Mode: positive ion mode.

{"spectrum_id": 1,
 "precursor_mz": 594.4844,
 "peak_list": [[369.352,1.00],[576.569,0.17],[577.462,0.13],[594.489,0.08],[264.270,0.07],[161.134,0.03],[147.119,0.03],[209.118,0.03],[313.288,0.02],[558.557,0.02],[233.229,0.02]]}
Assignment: Likely formula C39H60O3 ([M+NH4]+, ion C39H64NO3+). This scan alone may not settle the call. Retention 482 s.
Ranked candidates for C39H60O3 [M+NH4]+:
- CC(C)CCCC(C)C1CCC2C3CC=C4CC(OC(=O)CCCCCOc5ccccc5)CCC4(C)C3CCC12C 0.15
- CCCCCOc1ccc(C(=O)OC2CCC3(C)C(=CCC4C3CCC3(C)C(C(C)CCCC(C)C)CCC43)C2)cc1 0.14
- CCCCCCCCC1CCC2C3CC=C4CC(OC(=O)Oc5ccc(CCCCC)cc5)CCC4(C)C3CCC12C 0.10
- something else 0.61
Peak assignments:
- 594.489 C39H64NO3+ precursor
- 577.462 C39H61O3+ (loss of NH3)
- 369.352 C27H45+
- 264.270 C18H34N+

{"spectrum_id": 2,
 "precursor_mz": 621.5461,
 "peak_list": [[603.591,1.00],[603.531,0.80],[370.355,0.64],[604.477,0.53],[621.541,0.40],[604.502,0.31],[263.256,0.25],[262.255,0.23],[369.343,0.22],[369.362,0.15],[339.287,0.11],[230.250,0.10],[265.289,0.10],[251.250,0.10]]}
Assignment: The ion is C39H73O5+. This ion alone may not settle the call. Much of the strong signal is not assigned to this ion. Retention 490 s.

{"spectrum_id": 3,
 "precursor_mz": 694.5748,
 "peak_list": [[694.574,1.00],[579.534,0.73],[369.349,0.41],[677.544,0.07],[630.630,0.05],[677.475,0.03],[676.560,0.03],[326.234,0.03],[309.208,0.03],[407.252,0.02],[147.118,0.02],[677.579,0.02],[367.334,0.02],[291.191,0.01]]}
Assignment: Ranked ion formulas (unconfirmed): C40H76N3O6+, score 0.13. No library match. Retention 493 s.

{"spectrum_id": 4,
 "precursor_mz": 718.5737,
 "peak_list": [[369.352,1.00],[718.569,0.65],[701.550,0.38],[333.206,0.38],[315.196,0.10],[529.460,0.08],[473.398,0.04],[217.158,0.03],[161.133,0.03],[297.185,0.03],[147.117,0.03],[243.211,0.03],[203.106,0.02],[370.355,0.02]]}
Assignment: Losses from the precursor: NH3 to 701.550. Ranked ion formulas (unconfirmed): C40H81NO7P+, score 0.55; C42H76N3O6+, score 0.39. If right, neutral C40H80NO7P, [M+H]+. Assuming C40H81NO7P+: peaks explained: 701.550 C40H78O7P+, 369.352 C27H45+, 333.206 C20H29O4+, 315.196 C20H27O3+. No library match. Retention 508 s.

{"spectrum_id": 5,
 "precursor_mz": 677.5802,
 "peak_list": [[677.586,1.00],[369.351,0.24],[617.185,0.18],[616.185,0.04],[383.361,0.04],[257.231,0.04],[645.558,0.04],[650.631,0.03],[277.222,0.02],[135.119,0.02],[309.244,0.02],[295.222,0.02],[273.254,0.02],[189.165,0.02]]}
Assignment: Losses from the precursor: CH4O to 645.558. No confident formula. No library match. Retention 524 s.

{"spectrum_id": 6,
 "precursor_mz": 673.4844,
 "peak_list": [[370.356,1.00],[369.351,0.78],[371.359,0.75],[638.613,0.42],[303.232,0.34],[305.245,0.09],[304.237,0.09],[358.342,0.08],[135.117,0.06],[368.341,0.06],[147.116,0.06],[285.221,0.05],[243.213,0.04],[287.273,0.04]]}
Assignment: By mass alone: 147.116 C11H15+, 135.117 C10H15+. No confident formula. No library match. Retention 560 s.

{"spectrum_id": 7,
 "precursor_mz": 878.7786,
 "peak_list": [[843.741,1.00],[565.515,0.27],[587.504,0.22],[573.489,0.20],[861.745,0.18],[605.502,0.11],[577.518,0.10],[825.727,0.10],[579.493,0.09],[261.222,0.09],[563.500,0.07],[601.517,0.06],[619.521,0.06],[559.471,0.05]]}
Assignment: Best ion formula, uncertain: C54H104NO7+. Retention 565 s.
Peak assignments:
- 843.741 C54H99O6+ (loss of H2O + NH3)
- 605.502 C37H67NO5+•
- 577.518 C37H69O4+
- 261.222 C18H29O+

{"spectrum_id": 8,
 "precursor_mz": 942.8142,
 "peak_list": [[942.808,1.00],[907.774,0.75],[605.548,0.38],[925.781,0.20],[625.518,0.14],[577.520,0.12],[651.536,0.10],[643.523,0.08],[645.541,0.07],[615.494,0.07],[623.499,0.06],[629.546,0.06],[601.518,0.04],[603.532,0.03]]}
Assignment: Best ion formula, uncertain: C59H108NO7+. Retention 579 s.
Peak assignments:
- 942.808 C59H108NO7+ precursor
- 907.774 C59H103O6+ (loss of H2O + NH3)
- 625.518 C41H69O4+
- 605.548 C39H73O4+
- 601.518 C39H69O4+
- 577.520 C37H69O4+

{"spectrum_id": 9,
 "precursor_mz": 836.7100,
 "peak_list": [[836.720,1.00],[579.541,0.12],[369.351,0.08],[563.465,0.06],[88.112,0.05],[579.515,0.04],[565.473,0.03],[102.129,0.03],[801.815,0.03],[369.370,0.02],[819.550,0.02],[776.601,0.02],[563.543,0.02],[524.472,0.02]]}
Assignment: By mass alone: 88.112 C5H14N+. No confident formula. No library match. Retention 581 s.

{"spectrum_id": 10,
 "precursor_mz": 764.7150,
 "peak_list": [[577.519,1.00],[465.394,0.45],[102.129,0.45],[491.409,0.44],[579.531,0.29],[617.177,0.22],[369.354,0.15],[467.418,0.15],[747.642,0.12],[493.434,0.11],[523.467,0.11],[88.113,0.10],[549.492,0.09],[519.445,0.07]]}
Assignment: Best ion formula, uncertain: C48H94NO5+. Retention 583 s.

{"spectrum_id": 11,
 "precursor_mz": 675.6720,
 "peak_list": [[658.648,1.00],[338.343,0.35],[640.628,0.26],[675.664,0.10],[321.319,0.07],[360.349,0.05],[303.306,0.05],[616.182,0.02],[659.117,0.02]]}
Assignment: Losses from the precursor: NH3 to 658.648. Ranked ion formulas (unconfirmed): C44H87N2O2+, score 0.79. Assuming C44H87N2O2+: assigned ions: 658.648 C44H84NO2+, 338.343 C22H44NO+, 303.306 C22H39+. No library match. Retention 593 s.

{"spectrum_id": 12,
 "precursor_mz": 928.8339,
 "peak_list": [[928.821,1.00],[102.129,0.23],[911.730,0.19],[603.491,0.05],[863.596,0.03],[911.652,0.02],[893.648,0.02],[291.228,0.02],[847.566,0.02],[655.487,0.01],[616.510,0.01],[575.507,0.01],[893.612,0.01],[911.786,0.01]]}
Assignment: Best ion formula, uncertain: C59H110NO6+. Retention 601 s.
Peak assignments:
- 603.491 C37H65NO5+•
- 575.507 C37H67O4+

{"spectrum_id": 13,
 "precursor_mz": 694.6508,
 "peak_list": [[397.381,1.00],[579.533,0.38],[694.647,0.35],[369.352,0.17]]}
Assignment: Best ion formula, uncertain: C47H84NO2+. This scan alone may not settle the call. Retention 662 s.

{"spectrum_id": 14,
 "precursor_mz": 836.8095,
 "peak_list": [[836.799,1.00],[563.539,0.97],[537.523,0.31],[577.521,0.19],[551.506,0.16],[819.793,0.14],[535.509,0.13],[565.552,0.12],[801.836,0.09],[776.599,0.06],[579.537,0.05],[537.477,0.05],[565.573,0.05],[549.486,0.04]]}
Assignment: No confident formula. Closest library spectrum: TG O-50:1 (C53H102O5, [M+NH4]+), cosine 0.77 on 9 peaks; too weak to name it. Retention 663 s.

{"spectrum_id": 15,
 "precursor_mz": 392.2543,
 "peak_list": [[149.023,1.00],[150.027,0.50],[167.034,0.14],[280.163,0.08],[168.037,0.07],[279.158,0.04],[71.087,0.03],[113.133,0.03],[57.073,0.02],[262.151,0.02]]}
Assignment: Best ion formula, uncertain: C21H34N3O4+. The call may need more than this one scan. Retention 778 s.
Ranked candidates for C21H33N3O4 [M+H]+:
- CC(C)(C)C(=O)Nc1cc(NC(=O)C(C)(C)C)c(O)c(NC(=O)C(C)(C)C)c1 (in silico) 0.11
- something else 0.89
Peak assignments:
- 167.034 C8H7O4+
- 149.023 C8H5O3+

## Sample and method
Species: Rattus norvegicus
Time: 52 weeks of diet
Genotype: low capacity runner
Method: reversed phase LC-QTOF
Feeding state: Fed
Treatment: caloric restriction 40%
Material: plasma
Project: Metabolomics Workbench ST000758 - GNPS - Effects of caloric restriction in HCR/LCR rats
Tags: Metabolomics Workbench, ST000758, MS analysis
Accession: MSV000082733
